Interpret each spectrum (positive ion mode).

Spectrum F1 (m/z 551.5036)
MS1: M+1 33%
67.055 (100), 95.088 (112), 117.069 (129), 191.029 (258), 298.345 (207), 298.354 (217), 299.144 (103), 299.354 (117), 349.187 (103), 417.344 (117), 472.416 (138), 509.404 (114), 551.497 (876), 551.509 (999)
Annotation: No confident formula. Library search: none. RT 13.5 min. CE 15.

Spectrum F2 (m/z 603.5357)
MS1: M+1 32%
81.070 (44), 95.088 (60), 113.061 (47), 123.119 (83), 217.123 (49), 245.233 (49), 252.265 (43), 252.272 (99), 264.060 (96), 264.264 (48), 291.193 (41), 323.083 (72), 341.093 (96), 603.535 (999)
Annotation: No confident formula. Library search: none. RT 14.1 min. CE 15.

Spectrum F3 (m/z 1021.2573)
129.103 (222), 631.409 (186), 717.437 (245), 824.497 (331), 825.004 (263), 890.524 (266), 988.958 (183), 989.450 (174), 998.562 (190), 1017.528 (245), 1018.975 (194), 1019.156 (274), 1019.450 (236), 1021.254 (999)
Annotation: Likely multiply charged ion. Another ion of the same compound would help confirm this. The spectrum may be mixed. RT 14.5 min. CE 15.

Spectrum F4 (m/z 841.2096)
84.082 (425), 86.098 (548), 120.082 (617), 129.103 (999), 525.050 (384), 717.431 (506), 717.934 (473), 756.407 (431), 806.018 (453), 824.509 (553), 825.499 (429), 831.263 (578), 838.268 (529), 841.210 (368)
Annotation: No confident formula. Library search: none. The spectrum may be mixed. RT 14.6 min. CE 15.

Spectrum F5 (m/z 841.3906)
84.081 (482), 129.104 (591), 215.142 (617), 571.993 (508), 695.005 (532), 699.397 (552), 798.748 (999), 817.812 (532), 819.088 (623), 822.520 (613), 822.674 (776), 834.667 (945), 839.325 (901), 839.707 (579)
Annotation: No confident formula. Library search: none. The spectrum may be mixed. RT 14.8 min. CE 15.

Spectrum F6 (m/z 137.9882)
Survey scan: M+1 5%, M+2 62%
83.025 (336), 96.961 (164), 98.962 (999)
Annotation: Likely inorganic or metal-containing ion. This scan alone may not settle the call. RT 14.8 min. CE 15.

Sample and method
Acquired on: Waters SYNAPT G2-S
